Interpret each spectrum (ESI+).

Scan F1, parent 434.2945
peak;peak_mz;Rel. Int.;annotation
1;179.0379;9999;C6H11O4S+
2;196.0637;2871;C6H14NO4S+
3;326.2666;2036;
4;358.2450;1521;
5;313.2723;1289;
6;140.0697;1106;
7;95.0867;1086;C7H11+
8;123.0784;1020;
9;122.0272;1006;C3H8NO2S+
10;256.2632;1006;
-> C22H44NO5S+; most likely C22H43NO5S as [M+H]+. No structure assigned. Likely class: Carboxylic acids and derivatives. Estimated probability 0.88. Retention 7.0 min.
Structure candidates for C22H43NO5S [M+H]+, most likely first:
- CCCCCCCCCCCCCCCC(=O)NC(CSCC(O)CO)C(=O)O: 23%
- CCCCCCCCCCCCCCCC(=O)NC(CSC(C)C(O)O)C(=O)O: 10%
- 4-ethylsulfonyl-2-(hexadecanoylamino)butanoic acid, CCCCCCCCCCCCCCCC(=O)NC(CCS(=O)(=O)CC)C(=O)O: 7%
- none of these: 60%

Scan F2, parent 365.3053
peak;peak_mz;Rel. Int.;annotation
1;123.0439;9999;C7H7O2+
2;321.2798;1848;C21H37O2+
3;137.0587;1051;
4;123.0798;1017;
5;124.0475;914;
6;349.2741;850;C22H37O3+
7;179.0670;713;
8;237.1062;626;
9;109.1023;611;C8H13+
10;111.0448;603;C6H7O2+
-> C23H41O3+; most likely C23H40O3 as [M+H]+. No structure assigned. Estimated probability 0.77. Retention 7.4 min.

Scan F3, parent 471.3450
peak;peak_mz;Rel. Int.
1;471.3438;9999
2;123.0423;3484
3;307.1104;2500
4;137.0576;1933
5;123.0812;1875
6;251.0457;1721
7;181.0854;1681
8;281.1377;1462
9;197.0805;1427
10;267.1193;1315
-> Unknown. Retention 7.7 min.

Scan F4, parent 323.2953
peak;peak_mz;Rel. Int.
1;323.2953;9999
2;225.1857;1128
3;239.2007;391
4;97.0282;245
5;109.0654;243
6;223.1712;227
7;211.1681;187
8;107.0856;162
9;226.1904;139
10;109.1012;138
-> Tentative formulas, best first: C21H39O2+ 0.53. Top candidate: [M+H]+ of C21H38O2. Under C21H39O2+: main product ions: 239.2007 C15H27O2+, 225.1857 C14H25O2+, 109.1012 C8H13+, 109.0654 C7H9O+, 107.0856 C8H11+, 97.0282 C5H5O2+. Retention 7.9 min.

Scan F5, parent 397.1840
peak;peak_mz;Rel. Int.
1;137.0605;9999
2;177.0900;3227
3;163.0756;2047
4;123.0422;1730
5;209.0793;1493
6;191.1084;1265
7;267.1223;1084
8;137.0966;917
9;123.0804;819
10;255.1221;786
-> Small ions: 137.0966 C9H13O+, 137.0605 C8H9O2+. Retention 8.3 min.

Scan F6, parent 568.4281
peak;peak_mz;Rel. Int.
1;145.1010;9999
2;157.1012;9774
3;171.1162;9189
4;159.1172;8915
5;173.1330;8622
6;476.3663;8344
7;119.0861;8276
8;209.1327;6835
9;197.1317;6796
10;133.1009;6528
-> Small ions: 173.1330 C13H17+, 159.1172 C12H15+, 157.1012 C12H13+, 119.0861 C9H11+. Retention 9.2 min.

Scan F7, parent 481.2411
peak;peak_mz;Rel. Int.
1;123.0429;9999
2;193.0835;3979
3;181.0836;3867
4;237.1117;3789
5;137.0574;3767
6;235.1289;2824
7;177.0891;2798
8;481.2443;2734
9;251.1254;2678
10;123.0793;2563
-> No annotation. Retention 9.7 min.

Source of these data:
Sample origin: Mus musculus
Acquired on: maXis
Preparation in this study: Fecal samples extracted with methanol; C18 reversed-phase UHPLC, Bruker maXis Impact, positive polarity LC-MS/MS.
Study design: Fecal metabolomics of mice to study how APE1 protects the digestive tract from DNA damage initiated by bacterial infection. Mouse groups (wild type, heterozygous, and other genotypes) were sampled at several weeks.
Extract: methanol
Material: feces
Method: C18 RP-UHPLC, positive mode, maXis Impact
Project: SEED Mouse Fecal
